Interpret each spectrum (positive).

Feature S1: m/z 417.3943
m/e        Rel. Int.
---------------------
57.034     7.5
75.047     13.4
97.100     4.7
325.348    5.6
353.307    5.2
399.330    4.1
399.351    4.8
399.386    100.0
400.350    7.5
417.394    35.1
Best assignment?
Ion C25H53O4+, likely [M+H]+ of C25H52O4; structure open. It comes off at 299 s.

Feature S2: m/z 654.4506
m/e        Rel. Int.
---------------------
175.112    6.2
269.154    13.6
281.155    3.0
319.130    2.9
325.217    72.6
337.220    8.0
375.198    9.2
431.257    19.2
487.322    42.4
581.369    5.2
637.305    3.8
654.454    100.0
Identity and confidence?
[M+NH4]+ of C43H56O4; a weak lead is CC(C)(C)c1ccc(O)c(Cc2cc(C(C)(C)C)cc(Cc3cc(C(C)(C)C)cc(Cc4cc(C(C)(C)C)ccc4O)c3O)c2O)c1 or something close to it. It comes off at 282 s.
Chance of each structure for C43H56O4 [M+NH4]+: CC(C)(C)c1ccc(O)c(Cc2cc(C(C)(C)C)cc(Cc3cc(C(C)(C)C)cc(Cc4cc(C(C)(C)C)ccc4O)c3O)c2O)c1 (0.28); CC(C)(C)c1cc(Cc2ccc(O)c(C(C)(C)C)c2)c(O)c(Cc2cc(C(C)(C)C)cc(Cc3ccc(O)c(C(C)(C)C)c3)c2O)c1 (0.06); CC(C)(C)c1cc(C(c2ccc(O)c(C(C)(C)C)c2)C(C)(c2ccc(O)c(C(C)(C)C)c2)c2ccc(O)c(C(C)(C)C)c2)ccc1O (0.04); other (0.62)
Peak assignments: m/z 654.454 precursor; m/z 487.322 C33H43O3+; m/z 431.257 C29H35O3+; m/z 325.217 C22H29O2+; m/z 269.154 C18H21O2+; m/z 175.112 C12H15O+

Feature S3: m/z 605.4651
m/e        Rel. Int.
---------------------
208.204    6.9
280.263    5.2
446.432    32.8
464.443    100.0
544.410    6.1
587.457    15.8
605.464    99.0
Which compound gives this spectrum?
A weak lead: PE-Cer 30:1;O2, C32H65N2O6P, [M+H]+. It comes off at 272 s.
Peak assignments: m/z 605.464 precursor; m/z 587.457 C32H64N2O5P+ (H2O lost); m/z 544.410 C30H59NO5P+ (C2H7NO lost); m/z 464.443 C30H58NO2+; m/z 446.432 C30H56NO+; m/z 280.263 C18H34NO+

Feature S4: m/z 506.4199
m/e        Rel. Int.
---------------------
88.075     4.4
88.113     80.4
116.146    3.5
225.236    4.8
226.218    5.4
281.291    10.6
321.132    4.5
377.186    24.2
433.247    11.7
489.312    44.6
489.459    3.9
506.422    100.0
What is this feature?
Small ions: 88.113 C5H14N+, 88.075 C4H10NO+. It comes off at 289 s.

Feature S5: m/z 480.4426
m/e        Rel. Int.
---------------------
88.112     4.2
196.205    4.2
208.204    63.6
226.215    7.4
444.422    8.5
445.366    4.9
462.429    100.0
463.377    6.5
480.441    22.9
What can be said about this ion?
A weak lead: Cer 30:2;O2, C30H57NO3, [M+H]+. It comes off at 297 s.
Peak assignments: m/z 480.441 precursor; m/z 462.429 C30H56NO2+ (H2O lost); m/z 444.422 C30H54NO+ (2 H2O lost); m/z 226.215 C14H28NO+; m/z 208.204 C14H26N+; m/z 196.205 C13H26N+; m/z 88.112 C5H14N+

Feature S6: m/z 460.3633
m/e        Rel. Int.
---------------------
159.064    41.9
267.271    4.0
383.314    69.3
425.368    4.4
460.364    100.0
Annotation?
Ion formula probably C25H50NO6+. It comes off at 286 s.
Peak assignments: m/z 460.364 precursor; m/z 383.314 C23H43O4+ (C2H7NO2 lost)

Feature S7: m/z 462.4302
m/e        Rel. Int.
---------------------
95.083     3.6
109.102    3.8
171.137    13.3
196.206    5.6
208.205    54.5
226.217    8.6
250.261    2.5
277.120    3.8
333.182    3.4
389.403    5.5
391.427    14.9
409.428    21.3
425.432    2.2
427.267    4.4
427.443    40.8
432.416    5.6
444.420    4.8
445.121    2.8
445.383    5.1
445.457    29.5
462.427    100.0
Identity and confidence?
Ion formula probably C30H56NO2+. It comes off at 297 s.
Peak assignments: m/z 462.427 precursor; m/z 444.420 C30H54NO+ (H2O lost); m/z 432.416 C29H54NO+ (CH2O lost); m/z 391.427 C28H55+ (C2HNO2 lost); m/z 226.217 C14H28NO+; m/z 208.205 C14H26N+; m/z 196.206 C13H26N+; m/z 171.137 C10H19O2+; m/z 109.102 C8H13+

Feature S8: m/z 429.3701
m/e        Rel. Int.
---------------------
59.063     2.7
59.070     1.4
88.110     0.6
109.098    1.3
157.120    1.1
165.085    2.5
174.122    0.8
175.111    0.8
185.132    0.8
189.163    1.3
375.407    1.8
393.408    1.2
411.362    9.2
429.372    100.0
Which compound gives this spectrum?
Formula candidates: C29H49O2+ (score 0.57, explains 36%). If C29H49O2+: main product ions: 411.362 C29H47O+, 189.163 C14H21+, 185.132 C14H17+, 175.111 C12H15O+. It comes off at 268 s.

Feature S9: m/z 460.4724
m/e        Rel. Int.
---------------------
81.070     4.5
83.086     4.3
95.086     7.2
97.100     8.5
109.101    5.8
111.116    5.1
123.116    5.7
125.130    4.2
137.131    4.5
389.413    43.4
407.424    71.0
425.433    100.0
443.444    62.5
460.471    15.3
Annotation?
Ion C28H62NO3+, likely [M+NH4]+ of C28H58O3; structure open. Class: Fatty Acyls. It comes off at 297 s.
Chance of each structure for C28H58O3 [M+NH4]+: OCCCCCCCCCCCCCCCCCCCCCCCCCCC(O)CO (in silico) (0.09); octacosane-1,3,27-triol, CC(O)CCCCCCCCCCCCCCCCCCCCCCCC(O)CCO (0.09); other (0.82)
Peak assignments: m/z 460.471 precursor; m/z 443.444 C28H59O3+ (NH3 lost); m/z 425.433 C28H57O2+ (H2O + NH3 lost); m/z 407.424 C28H55O+ (2 H2O + NH3 lost); m/z 389.413 C28H53+ (H9NO3 lost); m/z 137.131 C10H17+; m/z 123.116 C9H15+; m/z 111.116 C8H15+; m/z 109.101 C8H13+; m/z 97.100 C7H13+; m/z 95.086 C7H11+; m/z 83.086 C6H11+; m/z 81.070 C6H9+

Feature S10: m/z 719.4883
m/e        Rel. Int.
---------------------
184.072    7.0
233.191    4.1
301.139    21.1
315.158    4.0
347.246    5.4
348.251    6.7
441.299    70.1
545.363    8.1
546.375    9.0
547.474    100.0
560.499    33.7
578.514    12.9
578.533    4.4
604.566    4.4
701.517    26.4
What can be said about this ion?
Ion C38H72O10P+, likely [M+H]+ of C38H71O10P; structure open. Class: Glycerophospholipids. It comes off at 284 s.
Peak assignments: m/z 547.474 C35H63O4+; m/z 545.363 C29H54O7P+; m/z 441.299 C21H46O7P+; m/z 301.139 C11H26O7P+; m/z 233.191 C16H25O+

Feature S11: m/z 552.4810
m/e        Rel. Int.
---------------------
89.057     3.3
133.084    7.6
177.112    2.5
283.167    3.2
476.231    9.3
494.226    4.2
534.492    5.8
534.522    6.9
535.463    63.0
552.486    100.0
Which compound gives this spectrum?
Ion formula probably C30H66NO7+. A better scan would help confirm this. It comes off at 269 s.

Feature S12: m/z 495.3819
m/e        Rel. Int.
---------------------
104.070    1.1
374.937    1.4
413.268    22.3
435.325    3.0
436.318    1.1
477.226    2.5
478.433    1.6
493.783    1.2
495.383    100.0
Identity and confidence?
Composition C28H56KO4+; not identified further. Another ion of the same compound would help confirm this. It comes off at 277 s.

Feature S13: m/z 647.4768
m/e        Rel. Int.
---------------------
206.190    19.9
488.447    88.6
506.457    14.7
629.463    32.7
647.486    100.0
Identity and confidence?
Losses from the precursor: H2O to 629.463, C2H8NO4P to 506.457. Formula candidates: C41H63N2O4+ (score 0.32, explains 100%). It comes off at 287 s.

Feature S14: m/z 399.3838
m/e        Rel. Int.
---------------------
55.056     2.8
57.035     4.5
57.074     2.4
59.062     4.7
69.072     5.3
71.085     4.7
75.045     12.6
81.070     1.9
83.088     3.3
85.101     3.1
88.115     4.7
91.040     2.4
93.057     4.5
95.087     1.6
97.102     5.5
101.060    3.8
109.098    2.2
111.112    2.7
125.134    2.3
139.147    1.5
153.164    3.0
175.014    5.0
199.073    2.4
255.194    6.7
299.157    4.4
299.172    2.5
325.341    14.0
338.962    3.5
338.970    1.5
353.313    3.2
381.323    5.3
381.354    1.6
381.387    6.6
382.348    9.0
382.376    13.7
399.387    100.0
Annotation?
Small ions: 153.164 C11H21+, 139.147 C10H19+, 101.060 C5H9O2+, 97.102 C7H13+, 85.101 C6H13+, 81.070 C6H9+, 71.085 C5H11+. It comes off at 299 s.

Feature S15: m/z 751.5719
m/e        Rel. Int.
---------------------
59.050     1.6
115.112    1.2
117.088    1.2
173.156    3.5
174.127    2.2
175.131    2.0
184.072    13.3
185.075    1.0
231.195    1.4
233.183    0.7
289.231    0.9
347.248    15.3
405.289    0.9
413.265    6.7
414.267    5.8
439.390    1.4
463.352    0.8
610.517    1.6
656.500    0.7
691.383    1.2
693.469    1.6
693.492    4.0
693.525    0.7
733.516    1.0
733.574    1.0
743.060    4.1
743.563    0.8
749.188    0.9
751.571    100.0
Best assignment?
Small ions: 174.127 C12H16N+, 59.050 C3H7O+. It comes off at 278 s.

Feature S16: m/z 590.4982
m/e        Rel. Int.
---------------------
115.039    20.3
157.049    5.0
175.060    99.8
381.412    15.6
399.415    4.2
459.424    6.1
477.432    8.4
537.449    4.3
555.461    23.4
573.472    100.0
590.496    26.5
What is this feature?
Losses from the precursor: NH3 to 573.472, H2O + NH3 to 555.461. Small ions: 115.039 C5H7O3+. It comes off at 289 s.

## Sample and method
Organism: Aedes albopictus
Method: QTOF positive mode
Treatment: long day photoperiod (16h light:8h dark), non-diapause
Time: 11 days post-oviposition
Material: eggs
Dataset: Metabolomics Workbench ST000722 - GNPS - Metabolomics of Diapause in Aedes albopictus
